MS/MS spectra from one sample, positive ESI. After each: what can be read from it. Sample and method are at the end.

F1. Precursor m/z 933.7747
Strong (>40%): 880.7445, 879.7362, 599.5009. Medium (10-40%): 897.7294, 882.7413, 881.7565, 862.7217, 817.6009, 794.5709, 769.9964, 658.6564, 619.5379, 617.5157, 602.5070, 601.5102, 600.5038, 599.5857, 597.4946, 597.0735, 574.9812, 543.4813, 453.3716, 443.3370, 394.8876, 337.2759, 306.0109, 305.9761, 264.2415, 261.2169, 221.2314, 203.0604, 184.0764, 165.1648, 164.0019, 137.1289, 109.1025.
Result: Tentative composition C57H105O9+. A better scan would help confirm this. Observed at 9.6 min.

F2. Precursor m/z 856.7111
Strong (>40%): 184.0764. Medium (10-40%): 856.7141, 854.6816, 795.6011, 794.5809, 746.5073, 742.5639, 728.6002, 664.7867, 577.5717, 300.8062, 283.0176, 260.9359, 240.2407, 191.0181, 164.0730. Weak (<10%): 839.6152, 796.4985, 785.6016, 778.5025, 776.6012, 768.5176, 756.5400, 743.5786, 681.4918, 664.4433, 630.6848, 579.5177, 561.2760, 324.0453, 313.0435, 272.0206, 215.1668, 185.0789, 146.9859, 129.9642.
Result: Tentative composition C50H99NO7P+. A better scan would help confirm this. Observed at 8.6 min.

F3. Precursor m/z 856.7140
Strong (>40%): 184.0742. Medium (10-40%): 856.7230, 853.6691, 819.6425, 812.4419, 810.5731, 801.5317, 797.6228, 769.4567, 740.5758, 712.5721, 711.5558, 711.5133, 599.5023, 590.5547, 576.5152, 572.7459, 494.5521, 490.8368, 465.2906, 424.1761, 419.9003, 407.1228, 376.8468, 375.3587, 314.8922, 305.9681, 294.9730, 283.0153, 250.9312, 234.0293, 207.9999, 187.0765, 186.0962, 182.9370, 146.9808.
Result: Tentative composition C50H99NO7P+. A better scan would help confirm this. Observed at 9.3 min.

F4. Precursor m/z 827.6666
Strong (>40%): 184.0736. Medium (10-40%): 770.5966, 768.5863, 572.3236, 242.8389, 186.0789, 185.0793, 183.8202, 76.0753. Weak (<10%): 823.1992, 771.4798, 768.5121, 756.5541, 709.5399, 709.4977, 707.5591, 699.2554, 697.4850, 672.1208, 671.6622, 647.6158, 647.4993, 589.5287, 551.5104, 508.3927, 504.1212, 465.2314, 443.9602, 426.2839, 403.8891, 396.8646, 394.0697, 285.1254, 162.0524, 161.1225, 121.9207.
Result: A weak lead: PC O-40:3, C48H92NO7P, [M+H]+. What was isolated is the M+1 isotope of that ion. Estimated probability 0.52. Observed at 8.9 min.

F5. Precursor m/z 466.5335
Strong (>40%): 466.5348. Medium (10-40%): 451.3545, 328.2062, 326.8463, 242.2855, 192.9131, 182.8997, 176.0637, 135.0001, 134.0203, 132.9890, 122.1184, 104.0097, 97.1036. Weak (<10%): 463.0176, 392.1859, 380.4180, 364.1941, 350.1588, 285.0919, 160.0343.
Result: Tentative composition C32H68N+. A better scan would help confirm this. Observed at 9.4 min.

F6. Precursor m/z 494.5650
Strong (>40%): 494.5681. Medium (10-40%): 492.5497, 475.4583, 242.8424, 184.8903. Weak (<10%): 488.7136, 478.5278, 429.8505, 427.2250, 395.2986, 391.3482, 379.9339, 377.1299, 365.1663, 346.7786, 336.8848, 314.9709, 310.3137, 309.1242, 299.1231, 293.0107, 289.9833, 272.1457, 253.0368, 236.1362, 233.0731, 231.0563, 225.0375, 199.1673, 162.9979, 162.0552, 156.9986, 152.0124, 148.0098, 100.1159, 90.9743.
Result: Tentative composition C34H72N+. Observed at 10.0 min.

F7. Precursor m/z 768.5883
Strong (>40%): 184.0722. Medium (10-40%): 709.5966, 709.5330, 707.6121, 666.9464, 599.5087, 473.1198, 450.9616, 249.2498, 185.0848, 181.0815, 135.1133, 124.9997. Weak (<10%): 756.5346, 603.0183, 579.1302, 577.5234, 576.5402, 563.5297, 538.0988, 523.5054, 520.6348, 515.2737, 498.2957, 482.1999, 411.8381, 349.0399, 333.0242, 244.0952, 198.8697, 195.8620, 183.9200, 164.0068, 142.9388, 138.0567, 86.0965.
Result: Likely the lipid PC O-36:4 (C44H82NO7P, [M+H]+). Estimated probability 0.74. Observed at 7.5 min.
Annotated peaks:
- 86.0965 C5H12N+
- 124.9997 C2H6O4P+
- 498.2957 C26H45NO6P+
- 523.5054 C34H67O3+

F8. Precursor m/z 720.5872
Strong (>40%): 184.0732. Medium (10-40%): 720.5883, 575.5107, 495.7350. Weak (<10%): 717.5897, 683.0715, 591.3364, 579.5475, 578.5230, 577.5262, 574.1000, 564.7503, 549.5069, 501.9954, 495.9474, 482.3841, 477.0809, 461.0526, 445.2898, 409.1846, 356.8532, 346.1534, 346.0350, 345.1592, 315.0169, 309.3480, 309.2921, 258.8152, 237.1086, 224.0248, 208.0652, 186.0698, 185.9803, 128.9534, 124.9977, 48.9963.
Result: Likely the lipid PC O-32:0 (C40H82NO7P, [M+H]+). Estimated probability 0.74. Observed at 7.8 min.
Annotated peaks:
- 185.9803 C2H5NO7P+
- 578.5230 C33H73NO4P+
- 720.5883 C40H83NO7P+ (precursor)

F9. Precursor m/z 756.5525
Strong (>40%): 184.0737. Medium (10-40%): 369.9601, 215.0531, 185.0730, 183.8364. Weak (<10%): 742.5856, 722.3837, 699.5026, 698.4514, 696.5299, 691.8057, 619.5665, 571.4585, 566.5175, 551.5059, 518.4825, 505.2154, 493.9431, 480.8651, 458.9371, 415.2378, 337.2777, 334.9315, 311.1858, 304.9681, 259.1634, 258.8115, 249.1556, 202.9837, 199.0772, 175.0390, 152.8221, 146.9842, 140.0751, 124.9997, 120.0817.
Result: Likely the lipid PC 34:3 (C42H78NO8P, [M+H]+). Estimated probability 0.81. Observed at 7.3 min.
Annotated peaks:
- 120.0817 C8H10N+
- 124.9997 C2H6O4P+
- 146.9842 C4H4O4P+
- 175.0390 C10H7O3+
- 311.1858 C17H27O5+
- 415.2378 C25H36O3P+
- 619.5665 C40H75O4+
- 696.5299 C40H75NO6P+ (loss of C2H4O2)

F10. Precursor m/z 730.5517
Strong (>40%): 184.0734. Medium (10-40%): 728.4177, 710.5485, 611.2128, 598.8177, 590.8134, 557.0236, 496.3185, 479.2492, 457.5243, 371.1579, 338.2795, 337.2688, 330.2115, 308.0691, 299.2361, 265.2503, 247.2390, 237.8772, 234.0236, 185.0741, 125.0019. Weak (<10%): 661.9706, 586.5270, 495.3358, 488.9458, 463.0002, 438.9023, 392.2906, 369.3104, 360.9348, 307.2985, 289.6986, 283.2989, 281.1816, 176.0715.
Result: Losses from the precursor: HF to 710.5485. Observed at 7.1 min.

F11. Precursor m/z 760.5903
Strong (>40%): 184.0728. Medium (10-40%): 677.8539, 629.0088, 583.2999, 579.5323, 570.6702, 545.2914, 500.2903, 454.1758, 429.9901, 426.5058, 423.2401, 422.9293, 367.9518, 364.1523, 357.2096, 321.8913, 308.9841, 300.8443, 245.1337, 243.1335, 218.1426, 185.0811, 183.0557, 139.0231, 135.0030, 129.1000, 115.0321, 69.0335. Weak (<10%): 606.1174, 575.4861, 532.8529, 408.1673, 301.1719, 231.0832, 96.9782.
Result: Tentative composition C42H83NO8P+. A better scan would help confirm this. Observed at 6.3 min.

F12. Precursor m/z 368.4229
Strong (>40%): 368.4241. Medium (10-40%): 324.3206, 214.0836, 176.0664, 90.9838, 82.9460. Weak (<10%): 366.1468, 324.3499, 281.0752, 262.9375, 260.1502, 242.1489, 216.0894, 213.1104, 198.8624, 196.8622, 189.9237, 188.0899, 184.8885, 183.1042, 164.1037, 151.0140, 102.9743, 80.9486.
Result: Tentative composition C25H54N+. A better scan would help confirm this. Observed at 10.2 min.

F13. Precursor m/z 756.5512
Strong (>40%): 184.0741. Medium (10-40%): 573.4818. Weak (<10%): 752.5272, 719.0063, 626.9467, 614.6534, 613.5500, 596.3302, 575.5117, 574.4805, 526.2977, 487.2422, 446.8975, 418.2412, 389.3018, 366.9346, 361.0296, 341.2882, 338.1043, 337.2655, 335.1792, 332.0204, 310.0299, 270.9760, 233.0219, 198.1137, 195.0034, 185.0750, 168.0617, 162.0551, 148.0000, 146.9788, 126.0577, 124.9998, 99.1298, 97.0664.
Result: Likely formula C42H78NO8P ([M+H]+, ion C42H79NO8P+). Likely class: Glycerophospholipids. Estimated probability 0.81. Observed at 7.4 min.
Annotated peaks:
- 124.9998 C2H6O4P+
- 162.0551 C9H8NO2+
- 198.1137 C10H16NO3+
- 487.2422 C24H40O8P+
- 574.4805 C36H64NO4+

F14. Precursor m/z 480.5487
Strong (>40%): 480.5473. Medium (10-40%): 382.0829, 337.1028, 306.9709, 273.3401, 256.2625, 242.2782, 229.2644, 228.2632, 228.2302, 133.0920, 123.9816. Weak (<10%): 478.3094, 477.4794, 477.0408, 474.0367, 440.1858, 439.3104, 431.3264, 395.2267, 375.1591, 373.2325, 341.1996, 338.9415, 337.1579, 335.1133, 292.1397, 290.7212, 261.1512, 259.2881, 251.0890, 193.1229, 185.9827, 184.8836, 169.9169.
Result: Tentative composition C33H70N+. A better scan would help confirm this. Observed at 9.6 min.

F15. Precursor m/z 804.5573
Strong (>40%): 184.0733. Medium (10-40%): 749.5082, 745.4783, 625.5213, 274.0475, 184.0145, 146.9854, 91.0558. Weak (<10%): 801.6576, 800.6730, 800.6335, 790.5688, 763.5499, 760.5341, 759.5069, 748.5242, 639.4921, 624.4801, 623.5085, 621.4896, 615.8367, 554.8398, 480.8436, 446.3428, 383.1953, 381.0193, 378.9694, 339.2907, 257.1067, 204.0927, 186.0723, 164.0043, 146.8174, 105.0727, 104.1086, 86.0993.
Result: Tentative composition C46H79NO8P+. Estimated probability 0.57. Observed at 9.0 min.
Annotated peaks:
- 184.0145 C7H7NO3P+
- 274.0475 C10H13NO6P+
- 339.2907 C21H39O3+
- 383.1953 C20H32O5P+
- 446.3428 C31H44NO+
- 745.4783 C43H70O8P+ (loss of C3H9N)
- 748.5242 C43H75NO7P+ (loss of C3H4O)
- 749.5082 C43H74O8P+ (loss of C3H5N)

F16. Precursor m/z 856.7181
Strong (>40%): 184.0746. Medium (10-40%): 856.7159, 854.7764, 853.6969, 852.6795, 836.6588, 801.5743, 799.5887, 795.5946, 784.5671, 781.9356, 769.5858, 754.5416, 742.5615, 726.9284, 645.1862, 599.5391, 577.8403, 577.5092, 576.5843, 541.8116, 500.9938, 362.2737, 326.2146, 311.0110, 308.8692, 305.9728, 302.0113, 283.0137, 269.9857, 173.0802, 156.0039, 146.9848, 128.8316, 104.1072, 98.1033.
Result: Tentative composition C50H99NO7P+. A better scan would help confirm this. Observed at 9.2 min.

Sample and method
Mass spectrometer: maXis
This injection: run type: blank; method: C18 reversed-phase, positive ESI, maXis qTOF
Dataset: Cross Sectional CF Sputum Samples
